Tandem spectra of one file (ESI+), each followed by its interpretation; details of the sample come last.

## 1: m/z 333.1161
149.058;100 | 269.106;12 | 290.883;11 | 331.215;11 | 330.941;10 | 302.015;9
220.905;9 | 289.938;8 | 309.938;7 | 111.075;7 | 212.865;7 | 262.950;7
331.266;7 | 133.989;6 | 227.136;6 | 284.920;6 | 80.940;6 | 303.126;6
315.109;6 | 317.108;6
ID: Tentative composition C19H19ClN2Na+. Another ion of the same compound would help confirm this. Some main peaks are unassigned, so the spectrum may be mixed. Eluted at 2.7 min.

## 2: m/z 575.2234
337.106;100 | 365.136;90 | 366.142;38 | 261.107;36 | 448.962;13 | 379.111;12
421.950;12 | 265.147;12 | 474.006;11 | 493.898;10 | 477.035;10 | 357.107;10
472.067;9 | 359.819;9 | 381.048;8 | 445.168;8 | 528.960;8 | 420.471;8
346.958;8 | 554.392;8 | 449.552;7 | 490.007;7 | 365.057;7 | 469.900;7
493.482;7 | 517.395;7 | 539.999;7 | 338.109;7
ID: Candidate ion formulas, none certain: C28H35N2O11+, score 0.09. Eluted at 2.8 min.

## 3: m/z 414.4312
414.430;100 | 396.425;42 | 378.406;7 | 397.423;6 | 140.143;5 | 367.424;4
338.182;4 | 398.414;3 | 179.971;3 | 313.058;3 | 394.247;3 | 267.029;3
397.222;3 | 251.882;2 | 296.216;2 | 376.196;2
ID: Precursor loses 2 H2O to 378.406. Fragments with one fitting formula: 140.143 C9H18N+. Eluted at 5.0 min.

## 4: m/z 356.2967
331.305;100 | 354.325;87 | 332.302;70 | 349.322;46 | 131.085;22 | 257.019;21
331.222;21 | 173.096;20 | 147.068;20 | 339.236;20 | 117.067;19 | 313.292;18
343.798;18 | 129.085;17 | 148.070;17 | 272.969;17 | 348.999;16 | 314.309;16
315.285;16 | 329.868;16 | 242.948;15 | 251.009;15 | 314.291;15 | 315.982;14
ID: Precursor loses HNCO to 313.292. Fragments with one fitting formula: 131.085 C10H11+. Eluted at 5.0 min.

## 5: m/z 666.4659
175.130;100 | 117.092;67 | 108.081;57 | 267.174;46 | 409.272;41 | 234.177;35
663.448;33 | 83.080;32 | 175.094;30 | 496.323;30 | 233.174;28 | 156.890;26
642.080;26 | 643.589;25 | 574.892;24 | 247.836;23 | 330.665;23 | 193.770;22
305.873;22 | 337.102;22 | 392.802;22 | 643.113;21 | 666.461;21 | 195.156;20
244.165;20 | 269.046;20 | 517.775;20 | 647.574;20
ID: Fragments with one fitting formula: 117.092 C6H13O2+, 108.081 C7H10N+. Eluted at 5.5 min.

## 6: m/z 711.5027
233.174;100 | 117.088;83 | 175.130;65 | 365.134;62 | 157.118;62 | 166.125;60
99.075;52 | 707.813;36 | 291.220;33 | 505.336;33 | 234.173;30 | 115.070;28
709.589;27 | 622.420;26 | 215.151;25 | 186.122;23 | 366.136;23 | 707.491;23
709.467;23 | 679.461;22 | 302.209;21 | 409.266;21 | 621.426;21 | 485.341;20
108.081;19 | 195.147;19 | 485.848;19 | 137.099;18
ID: Fragments with one fitting formula: 108.081 C7H10N+. Eluted at 6.6 min.

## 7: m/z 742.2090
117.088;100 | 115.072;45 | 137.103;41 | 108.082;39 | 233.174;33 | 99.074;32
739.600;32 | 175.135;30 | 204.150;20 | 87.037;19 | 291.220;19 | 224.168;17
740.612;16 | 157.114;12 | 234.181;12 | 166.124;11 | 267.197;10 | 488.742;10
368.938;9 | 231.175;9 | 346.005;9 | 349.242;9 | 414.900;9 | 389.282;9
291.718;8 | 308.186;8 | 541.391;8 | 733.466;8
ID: Fragments with one fitting formula: 166.124 C10H16NO+, 108.082 C7H10N+. Eluted at 6.7 min.

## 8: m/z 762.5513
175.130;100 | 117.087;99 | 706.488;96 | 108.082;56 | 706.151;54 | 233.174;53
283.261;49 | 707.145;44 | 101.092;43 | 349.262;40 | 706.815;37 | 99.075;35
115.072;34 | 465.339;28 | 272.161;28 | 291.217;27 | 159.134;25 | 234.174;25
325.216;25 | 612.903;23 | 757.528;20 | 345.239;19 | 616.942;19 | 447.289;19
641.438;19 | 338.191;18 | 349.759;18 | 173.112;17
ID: Precursor loses C4H8 to 706.488. Fragments with one fitting formula: 108.082 C7H10N+. Eluted at 6.8 min.

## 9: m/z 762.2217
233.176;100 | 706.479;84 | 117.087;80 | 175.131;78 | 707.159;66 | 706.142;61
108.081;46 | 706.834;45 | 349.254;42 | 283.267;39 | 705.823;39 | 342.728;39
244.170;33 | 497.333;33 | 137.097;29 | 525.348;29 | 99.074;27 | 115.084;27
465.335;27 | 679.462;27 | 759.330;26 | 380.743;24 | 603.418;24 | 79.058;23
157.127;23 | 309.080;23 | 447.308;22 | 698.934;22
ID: Fragments with one fitting formula: 137.097 C9H13O+, 108.081 C7H10N+. Eluted at 6.8 min.

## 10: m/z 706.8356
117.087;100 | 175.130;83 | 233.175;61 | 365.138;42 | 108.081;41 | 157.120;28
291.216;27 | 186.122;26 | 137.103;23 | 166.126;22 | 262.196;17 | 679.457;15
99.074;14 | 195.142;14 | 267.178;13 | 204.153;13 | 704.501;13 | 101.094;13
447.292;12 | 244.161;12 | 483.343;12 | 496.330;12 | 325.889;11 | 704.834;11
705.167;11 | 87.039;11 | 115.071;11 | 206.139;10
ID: Fragments with one fitting formula: 108.081 C7H10N+. Eluted at 6.8 min.

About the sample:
Mass spectrometer: maXis
Study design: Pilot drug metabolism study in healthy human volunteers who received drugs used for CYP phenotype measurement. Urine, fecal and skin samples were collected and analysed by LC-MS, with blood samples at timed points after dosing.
Run details: run type: blank
Title: DrugMetabolism
Tags: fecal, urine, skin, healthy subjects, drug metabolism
